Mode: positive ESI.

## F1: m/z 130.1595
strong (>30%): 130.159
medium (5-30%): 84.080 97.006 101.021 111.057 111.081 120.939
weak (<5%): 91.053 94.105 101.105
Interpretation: Tentative composition C8H20N+. It comes off at 1.8 min.

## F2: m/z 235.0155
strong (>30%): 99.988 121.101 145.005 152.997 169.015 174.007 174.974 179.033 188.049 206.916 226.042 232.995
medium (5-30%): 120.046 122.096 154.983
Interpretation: No formula scored well. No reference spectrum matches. It comes off at 2.3 min.

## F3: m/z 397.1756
strong (>30%): 351.172 [C21H23N2O3+ (CH2O2 lost)] 397.175 [C22H25N2O5+ (precursor)]
medium (5-30%): 117.056 118.063 141.019 [C6H5O4+] 144.082 [C10H10N+] 147.055 [C8H7N2O+] 156.935 160.992 173.096 [C12H13O+] 190.086 [C11H12NO2+] 199.091 202.013 209.079 211.151 221.076 225.170 252.974 255.140 [C17H19O2+ (C5H6N2O3 lost)] 285.935 292.890 300.130 315.139 352.177 357.249 369.753 385.039 395.205
Interpretation: Tentatively Benazeprilat, O=C(O)CN1C(=O)C(NC(CCc2ccccc2)C(=O)O)CCc2ccccc21 or a related isomer (C22H24N2O5, [M+H]+). It comes off at 2.9 min.
Chance of each structure for C22H24N2O5 [M+H]+: 0.56 Benazeprilat, O=C(O)CN1C(=O)C(NC(CCc2ccccc2)C(=O)O)CCc2ccccc21 | 0.44 not listed

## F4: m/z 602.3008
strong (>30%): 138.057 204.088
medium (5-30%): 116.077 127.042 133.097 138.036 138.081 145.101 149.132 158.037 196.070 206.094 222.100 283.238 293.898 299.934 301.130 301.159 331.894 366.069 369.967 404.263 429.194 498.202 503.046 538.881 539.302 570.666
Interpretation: Fragments with one fitting formula: 145.101 C11H13+, 133.097 C5H13N2O2+. No formula scored well. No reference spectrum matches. It comes off at 3.5 min.

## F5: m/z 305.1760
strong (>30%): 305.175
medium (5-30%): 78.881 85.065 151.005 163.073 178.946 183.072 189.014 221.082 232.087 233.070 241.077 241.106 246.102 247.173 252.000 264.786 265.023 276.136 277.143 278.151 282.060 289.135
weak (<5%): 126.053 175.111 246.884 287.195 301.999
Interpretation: Losses from the precursor: C3H9N to 246.102. Ranked ion formulas (unconfirmed): C18H25O4+ (27% of fragment height). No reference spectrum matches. It comes off at 4.6 min.

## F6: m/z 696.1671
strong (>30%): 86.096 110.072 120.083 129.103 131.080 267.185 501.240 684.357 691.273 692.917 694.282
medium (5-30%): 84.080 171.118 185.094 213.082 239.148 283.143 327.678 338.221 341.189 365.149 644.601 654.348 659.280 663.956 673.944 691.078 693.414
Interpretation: Fragments with one fitting formula: 171.118 C13H15+, 129.103 C6H13N2O+, 86.096 C5H12N+, 84.080 C5H10N+. No formula scored well. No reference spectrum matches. It comes off at 5.2 min.

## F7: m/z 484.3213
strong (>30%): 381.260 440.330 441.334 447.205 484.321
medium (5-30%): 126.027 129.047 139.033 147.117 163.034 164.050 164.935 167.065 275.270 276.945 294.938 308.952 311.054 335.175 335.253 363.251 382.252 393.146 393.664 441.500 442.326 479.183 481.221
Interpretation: Losses from the precursor: CO2 to 440.330. Fragments with one fitting formula: 147.117 C11H15+. No formula scored well. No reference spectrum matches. It comes off at 6.4 min.

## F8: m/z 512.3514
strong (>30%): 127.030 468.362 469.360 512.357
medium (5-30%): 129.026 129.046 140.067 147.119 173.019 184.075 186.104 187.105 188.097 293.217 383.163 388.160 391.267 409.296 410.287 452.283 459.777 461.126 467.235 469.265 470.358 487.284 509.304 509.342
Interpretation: Losses from the precursor: CO2 to 468.362. No formula scored well. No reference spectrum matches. It comes off at 7.2 min.

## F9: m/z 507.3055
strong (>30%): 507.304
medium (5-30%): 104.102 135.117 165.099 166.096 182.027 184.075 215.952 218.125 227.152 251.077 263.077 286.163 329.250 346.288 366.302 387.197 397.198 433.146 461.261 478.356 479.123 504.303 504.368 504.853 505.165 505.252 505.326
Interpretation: Fragments with one fitting formula: 135.117 C10H15+. No formula scored well. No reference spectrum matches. It comes off at 8.1 min.

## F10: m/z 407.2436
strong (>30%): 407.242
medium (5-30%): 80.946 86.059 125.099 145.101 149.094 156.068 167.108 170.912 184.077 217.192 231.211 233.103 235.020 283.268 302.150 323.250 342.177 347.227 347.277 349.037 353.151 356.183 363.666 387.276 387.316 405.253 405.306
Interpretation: Losses from the precursor: C6H8O6 to 231.211. Fragments with one fitting formula: 145.101 C11H13+, 86.059 C4H8NO+. No formula scored well. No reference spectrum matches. It comes off at 8.3 min.

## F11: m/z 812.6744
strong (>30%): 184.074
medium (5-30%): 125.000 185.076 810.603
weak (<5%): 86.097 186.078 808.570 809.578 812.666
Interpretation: Likely the lipid SM 42:3;O2 (C47H91N2O6P, [M+H]+). The selected precursor is its M+1 isotope peak. It comes off at 8.6 min.

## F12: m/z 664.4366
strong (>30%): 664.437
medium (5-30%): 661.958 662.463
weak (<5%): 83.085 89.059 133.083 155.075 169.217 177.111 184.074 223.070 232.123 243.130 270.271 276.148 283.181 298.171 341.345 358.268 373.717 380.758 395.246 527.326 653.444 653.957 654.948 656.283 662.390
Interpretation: Fragments with one fitting formula: 89.059 C4H9O2+, 83.085 C6H11+. No formula scored well. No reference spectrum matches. It comes off at 11.0 min.

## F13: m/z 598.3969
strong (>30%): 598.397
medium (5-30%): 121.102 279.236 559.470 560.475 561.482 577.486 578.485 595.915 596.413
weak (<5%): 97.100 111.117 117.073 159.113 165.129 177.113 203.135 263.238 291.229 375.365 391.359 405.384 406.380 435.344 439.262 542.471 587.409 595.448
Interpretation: Fragments with one fitting formula: 121.102 C9H13+, 111.117 C8H15+, 97.100 C7H13+. No formula scored well. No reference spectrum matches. It comes off at 11.1 min.

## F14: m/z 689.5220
strong (>30%): 184.074 [C5H15NO4P+] 689.519 [C37H74N2O7P+ (precursor)]
medium (5-30%): 125.000 [C2H6O4P+]
weak (<5%): 99.056 165.991 166.061 185.012 185.081 186.044 187.039 201.103 233.152 267.907 271.162 275.200 354.164 374.227 391.224 393.181 403.207 437.232 437.372 627.348 637.385 649.376 651.402 686.460 687.485
Interpretation: C37H74N2O7P+; most likely C37H73N2O7P as [M+H]+. No structure assigned. It comes off at 11.5 min.

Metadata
Organism or sample type: Homo sapiens
Instrument: maXis 4G
Preparation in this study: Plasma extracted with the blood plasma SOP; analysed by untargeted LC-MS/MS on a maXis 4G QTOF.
Clinical group: liver cirrhosis
Material: blood plasma
Project: Nobel twin study blood plasma
Repository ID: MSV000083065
